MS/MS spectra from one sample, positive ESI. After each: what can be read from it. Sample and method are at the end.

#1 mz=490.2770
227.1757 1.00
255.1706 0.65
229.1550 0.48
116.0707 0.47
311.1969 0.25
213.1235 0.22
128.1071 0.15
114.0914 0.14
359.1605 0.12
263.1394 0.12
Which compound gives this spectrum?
Ion formula probably C22H40N3O9+. Another ion of the same compound would help confirm this. (p = 0.53). Retention 3.0 min.

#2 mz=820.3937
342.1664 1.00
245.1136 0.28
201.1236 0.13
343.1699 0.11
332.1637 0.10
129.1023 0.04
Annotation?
Ion formula probably C38H58N7O11S+. (p = 0.72). Retention 3.0 min.

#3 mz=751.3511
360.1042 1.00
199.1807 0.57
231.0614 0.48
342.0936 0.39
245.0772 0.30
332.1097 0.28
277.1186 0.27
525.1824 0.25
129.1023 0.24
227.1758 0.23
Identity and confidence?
Peaks explained: 360.1042 C13H18N3O9+, 342.0936 C13H16N3O8+, 231.0614 C8H11N2O6+, 199.1807 C11H23N2O+. Likely formula C34H50N6O13 ([M+H]+, ion C34H51N6O13+). Likely class: Carboxylic acids and derivatives. (p = 0.88). Retention 3.0 min.

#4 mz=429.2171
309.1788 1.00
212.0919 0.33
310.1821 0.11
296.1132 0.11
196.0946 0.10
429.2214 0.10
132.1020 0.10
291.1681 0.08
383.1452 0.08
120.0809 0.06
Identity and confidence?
Small ions: 132.1020 C6H14NO2+. Retention 3.1 min.

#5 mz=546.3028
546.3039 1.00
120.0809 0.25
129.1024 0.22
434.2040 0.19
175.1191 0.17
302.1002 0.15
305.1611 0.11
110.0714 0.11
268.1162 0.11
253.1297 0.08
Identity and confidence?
Small ions: 110.0714 C5H8N3+. Retention 3.0 min.

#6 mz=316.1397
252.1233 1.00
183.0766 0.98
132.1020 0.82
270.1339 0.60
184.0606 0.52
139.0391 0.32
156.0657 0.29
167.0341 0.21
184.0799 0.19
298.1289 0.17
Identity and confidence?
Fragments: 270.1339 C13H20NO5+, 252.1233 C13H18NO4+, 132.1020 C6H14NO2+. Likely formula C14H21NO7 ([M+H]+, ion C14H22NO7+). Likely class: Carboxylic acids and derivatives. (p = 0.88). Retention 2.9 min.

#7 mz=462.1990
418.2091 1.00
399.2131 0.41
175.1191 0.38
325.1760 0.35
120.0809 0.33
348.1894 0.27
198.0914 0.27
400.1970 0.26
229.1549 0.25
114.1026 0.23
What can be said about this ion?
Losses from the precursor: CO2 to 418.2091. Small ions: 114.1026 C5H12N3+. Retention 3.0 min.

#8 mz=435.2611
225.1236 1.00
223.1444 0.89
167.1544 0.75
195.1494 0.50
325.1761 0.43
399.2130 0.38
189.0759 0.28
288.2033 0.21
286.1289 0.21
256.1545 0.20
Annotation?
Likely formula C22H34N4O5 ([M+H]+, ion C22H35N4O5+). This scan alone may not settle the call. (p = 0.75). Retention 3.0 min.

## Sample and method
Acquired on: Q Exactive
Study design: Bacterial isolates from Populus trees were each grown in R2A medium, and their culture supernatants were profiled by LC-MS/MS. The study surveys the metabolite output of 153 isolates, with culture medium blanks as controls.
Extract: methanol-water (1:1)
Run type: medium control
Method: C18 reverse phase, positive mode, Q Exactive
Title: Populus trees 153 microbial isolates
